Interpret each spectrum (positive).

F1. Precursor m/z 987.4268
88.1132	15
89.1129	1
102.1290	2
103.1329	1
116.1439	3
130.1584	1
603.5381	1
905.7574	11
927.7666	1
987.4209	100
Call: Fragments with one fitting formula: 116.1439 C7H18N+, 102.1290 C6H16N+, 88.1132 C5H14N+. No formula scored well. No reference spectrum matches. Eluted at 10.4 min.

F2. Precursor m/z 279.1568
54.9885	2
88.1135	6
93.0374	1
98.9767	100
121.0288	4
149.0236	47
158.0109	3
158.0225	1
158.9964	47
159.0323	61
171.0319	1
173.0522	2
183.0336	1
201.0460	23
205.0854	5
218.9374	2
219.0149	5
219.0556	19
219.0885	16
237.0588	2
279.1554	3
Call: Reads as calcium adduct ion (CaC10H27N2O4+). Eluted at 11.1 min.

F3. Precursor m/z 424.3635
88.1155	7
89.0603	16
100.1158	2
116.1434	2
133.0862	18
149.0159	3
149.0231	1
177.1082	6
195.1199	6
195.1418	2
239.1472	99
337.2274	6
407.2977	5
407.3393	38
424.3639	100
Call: Best ion formula, uncertain: C22H50NO6+. This spectrum alone may not be enough to confirm it. Eluted at 11.1 min.

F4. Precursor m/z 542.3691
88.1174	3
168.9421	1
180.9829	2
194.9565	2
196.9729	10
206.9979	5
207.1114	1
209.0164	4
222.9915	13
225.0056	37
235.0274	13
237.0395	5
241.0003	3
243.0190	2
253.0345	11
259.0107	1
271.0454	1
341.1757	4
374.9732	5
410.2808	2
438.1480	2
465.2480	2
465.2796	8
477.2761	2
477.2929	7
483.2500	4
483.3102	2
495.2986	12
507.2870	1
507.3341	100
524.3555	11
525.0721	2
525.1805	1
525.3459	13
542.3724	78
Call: Mass differences fit NH3 to 525.3459, H2O + NH3 to 507.3341. No formula scored well. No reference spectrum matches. Eluted at 12.0 min.

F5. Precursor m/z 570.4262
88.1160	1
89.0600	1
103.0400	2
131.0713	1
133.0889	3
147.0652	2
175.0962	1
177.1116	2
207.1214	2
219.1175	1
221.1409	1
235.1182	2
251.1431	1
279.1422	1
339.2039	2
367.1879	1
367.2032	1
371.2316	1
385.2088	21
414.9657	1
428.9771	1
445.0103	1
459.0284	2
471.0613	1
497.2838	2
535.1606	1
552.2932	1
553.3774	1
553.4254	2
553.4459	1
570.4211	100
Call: Fragments with one fitting formula: 131.0713 C6H11O3+, 103.0400 C4H7O3+, 89.0600 C4H9O2+. No formula scored well. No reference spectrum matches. Eluted at 12.5 min.

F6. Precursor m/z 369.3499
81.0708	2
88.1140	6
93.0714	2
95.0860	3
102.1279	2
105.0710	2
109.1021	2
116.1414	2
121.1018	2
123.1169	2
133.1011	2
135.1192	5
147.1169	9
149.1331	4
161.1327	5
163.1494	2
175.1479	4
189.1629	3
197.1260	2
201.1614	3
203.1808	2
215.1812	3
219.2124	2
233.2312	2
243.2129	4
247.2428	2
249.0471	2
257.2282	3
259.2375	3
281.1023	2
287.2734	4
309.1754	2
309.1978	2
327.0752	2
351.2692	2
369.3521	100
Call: Best ion formula, uncertain: C27H45+. Eluted at 12.8 min.
Fragment ions: 81.0708 = C6H9+; 95.0860 = C7H11+; 105.0710 = C8H9+; 109.1021 = C8H13+; 121.1018 = C9H13+; 123.1169 = C9H15+; 133.1011 = C10H13+; 147.1169 = C11H15+; 149.1331 = C11H17+; 161.1327 = C12H17+; 163.1494 = C12H19+; 175.1479 = C13H19+; 203.1808 = C15H23+; 215.1812 = C16H23+; 219.2124 = C16H27+; 247.2428 = C18H31+; 257.2282 = C19H29+; 287.2734 = C21H35+; 369.3521 = C27H45+ (precursor)

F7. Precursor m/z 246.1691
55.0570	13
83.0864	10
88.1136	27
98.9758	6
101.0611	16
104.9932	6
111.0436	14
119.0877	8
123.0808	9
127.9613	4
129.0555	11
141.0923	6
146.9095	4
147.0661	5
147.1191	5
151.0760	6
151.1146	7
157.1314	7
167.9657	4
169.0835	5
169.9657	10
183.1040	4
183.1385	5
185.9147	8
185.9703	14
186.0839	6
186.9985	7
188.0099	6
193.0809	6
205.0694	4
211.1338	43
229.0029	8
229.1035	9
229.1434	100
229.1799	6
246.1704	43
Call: Mass differences fit NH3 to 229.1434, H2O + NH3 to 211.1338. Formula candidates: C12H24NO4+ (score 0.79, explains 40%). If C12H24NO4+: main product ions: 229.1434 C12H21O4+, 211.1338 C12H19O3+, 183.1385 C11H19O2+, 151.0760 C9H11O2+, 147.0661 C6H11O4+, 141.0923 C8H13O2+, 129.0555 C6H9O3+, 123.0808 C8H11O+, 111.0436 C6H7O2+, 83.0864 C6H11+. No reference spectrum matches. Eluted at 13.2 min.

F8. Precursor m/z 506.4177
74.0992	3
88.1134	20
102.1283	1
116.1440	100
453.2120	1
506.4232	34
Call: Fragments with one fitting formula: 116.1440 C7H18N+. Formula candidates: C31H56NO4+ (score 0.17, explains 60%). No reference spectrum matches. Eluted at 13.4 min.

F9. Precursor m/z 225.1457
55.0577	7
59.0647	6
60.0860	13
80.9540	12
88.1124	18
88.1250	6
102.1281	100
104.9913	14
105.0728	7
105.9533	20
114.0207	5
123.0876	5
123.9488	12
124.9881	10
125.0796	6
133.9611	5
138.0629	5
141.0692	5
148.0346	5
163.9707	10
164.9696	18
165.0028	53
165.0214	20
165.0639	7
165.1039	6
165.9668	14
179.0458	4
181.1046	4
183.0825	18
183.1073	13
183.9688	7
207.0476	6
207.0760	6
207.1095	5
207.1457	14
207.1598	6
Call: Fragments with one fitting formula: 88.1124 C5H14N+. No formula scored well. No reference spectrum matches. Eluted at 13.7 min.

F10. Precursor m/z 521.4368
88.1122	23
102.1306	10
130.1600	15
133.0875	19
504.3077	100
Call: Fragments with one fitting formula: 130.1600 C8H20N+, 88.1122 C5H14N+. No formula scored well. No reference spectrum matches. Eluted at 13.9 min.

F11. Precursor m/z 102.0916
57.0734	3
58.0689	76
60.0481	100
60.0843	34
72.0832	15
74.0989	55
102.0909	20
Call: Best ion formula, uncertain: C5H12NO+. Eluted at 14.2 min.

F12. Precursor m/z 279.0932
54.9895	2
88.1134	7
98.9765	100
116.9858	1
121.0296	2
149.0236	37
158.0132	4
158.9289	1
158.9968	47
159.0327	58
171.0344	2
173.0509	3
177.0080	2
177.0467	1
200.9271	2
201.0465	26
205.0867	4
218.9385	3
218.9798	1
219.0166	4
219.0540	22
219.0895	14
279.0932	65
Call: Ion formula C18H16OP+; adduct and structure open. Some main peaks are unassigned, so the spectrum may be mixed. Eluted at 15.8 min.

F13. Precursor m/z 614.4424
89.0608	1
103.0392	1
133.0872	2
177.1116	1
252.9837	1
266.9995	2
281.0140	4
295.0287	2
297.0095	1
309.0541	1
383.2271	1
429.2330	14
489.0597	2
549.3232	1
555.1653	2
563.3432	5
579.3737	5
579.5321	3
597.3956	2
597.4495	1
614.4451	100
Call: [M+NH4]+ of C30H60O11; a weak lead is CCCCCCCCCCCCOCCOCCOCCOCCOCCOCCOCCOCCOCC(=O)O or something close to it. Eluted at 16.8 min.

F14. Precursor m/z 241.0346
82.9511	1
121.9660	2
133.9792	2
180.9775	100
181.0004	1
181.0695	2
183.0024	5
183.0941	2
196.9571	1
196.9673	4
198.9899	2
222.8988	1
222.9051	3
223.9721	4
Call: Likely inorganic or metal-containing ion. Eluted at 17.4 min.

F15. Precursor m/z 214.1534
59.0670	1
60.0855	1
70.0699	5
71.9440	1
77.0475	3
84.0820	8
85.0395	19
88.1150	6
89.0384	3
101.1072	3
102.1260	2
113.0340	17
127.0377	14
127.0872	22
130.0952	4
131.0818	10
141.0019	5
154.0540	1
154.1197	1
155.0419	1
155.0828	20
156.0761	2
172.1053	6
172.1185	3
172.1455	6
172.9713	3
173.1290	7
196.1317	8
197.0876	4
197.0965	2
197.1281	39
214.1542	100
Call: Best ion formula, uncertain: C10H20N3O2+. Eluted at 17.9 min.
Fragment ions: 84.0820 = C5H10N+; 85.0395 = C3H5N2O+; 89.0384 = C7H5+; 101.1072 = C5H13N2+; 113.0340 = C4H5N2O2+; 127.0872 = C6H11N2O+; 131.0818 = C5H11N2O2+; 155.0828 = C7H11N2O2+; 172.1455 = C8H18N3O+; 173.1290 = C8H17N2O2+; 197.1281 = C10H17N2O2+; 214.1542 = C10H20N3O2+ (precursor)

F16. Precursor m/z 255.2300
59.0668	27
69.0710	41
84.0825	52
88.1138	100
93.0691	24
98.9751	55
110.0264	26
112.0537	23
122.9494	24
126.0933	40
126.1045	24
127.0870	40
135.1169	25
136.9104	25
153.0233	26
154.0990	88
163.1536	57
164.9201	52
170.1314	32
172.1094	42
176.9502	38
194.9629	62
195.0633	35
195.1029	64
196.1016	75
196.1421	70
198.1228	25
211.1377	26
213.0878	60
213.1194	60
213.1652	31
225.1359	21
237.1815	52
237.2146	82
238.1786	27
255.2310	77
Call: No formula scored well. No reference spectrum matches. Eluted at 17.9 min.

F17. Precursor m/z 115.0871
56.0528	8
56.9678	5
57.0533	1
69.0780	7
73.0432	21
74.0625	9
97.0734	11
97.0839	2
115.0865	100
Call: Ion formula C5H11N2O+; adduct and structure open. This scan alone may not settle the call. Eluted at 18.7 min.

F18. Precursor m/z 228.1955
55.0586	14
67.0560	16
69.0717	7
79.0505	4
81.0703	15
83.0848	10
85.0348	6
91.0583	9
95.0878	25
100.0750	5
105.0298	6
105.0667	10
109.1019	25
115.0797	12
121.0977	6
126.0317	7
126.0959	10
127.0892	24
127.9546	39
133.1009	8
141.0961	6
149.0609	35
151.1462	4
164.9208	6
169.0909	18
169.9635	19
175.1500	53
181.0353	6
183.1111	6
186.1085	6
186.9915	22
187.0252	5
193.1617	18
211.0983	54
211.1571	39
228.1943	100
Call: Fragments with one fitting formula: 109.1019 C8H13+, 81.0703 C6H9+. No formula scored well. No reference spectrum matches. Eluted at 19.4 min.

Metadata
Run type: pooled QC
Method: positive mode
Project: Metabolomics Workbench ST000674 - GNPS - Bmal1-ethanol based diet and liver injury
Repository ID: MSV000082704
